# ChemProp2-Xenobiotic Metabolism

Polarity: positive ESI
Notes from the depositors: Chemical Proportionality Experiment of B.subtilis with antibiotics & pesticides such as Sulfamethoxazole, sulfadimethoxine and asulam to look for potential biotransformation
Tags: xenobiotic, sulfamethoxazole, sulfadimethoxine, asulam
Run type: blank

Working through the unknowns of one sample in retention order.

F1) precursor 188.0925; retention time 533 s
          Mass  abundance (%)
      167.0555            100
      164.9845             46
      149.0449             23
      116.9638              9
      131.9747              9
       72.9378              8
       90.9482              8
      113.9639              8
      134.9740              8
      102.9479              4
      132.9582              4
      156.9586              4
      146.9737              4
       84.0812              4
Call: Reads as siloxane background ion.

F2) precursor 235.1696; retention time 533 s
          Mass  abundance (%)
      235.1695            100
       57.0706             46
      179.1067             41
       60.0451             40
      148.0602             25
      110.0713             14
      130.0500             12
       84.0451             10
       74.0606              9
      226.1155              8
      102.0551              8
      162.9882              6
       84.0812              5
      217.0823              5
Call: Precursor loses C4H8 to 179.1067. Small ions: 84.0812 C5H10N+, 57.0706 C4H9+. No formula scored well. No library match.

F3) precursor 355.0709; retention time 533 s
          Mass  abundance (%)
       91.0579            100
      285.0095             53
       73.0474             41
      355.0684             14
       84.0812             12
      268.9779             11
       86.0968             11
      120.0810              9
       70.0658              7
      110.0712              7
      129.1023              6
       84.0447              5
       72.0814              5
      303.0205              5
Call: Reads as siloxane background ion.

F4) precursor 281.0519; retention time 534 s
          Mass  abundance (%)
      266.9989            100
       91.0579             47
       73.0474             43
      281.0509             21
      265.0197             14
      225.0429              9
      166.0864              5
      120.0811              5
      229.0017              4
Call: Reads as siloxane background ion.

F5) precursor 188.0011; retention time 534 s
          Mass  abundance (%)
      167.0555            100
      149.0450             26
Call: Reads as siloxane background ion.

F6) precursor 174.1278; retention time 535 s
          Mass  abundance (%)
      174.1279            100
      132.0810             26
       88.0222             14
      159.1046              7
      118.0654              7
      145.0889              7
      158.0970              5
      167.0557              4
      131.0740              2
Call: [M+H]+ of C12H15N; probably 2,2,4-Trimethyl-1,2-dihydroquinoline, CC1=CC(C)(C)Nc2ccccc21 or a near isomer.
Possible structures for C12H15N [M+H]+ (probability): 2,2,4-Trimethyl-1,2-dihydroquinoline, CC1=CC(C)(C)Nc2ccccc21 (42%) | none of these (58%)
Annotated peaks: 174.1279: precursor | 159.1046: C11H13N+• | 158.0970: C11H12N+ (loss of CH4) | 145.0889: C10H11N+• | 132.0810: C9H10N+ (loss of C3H6) | 118.0654: C8H8N+ (loss of C4H8)
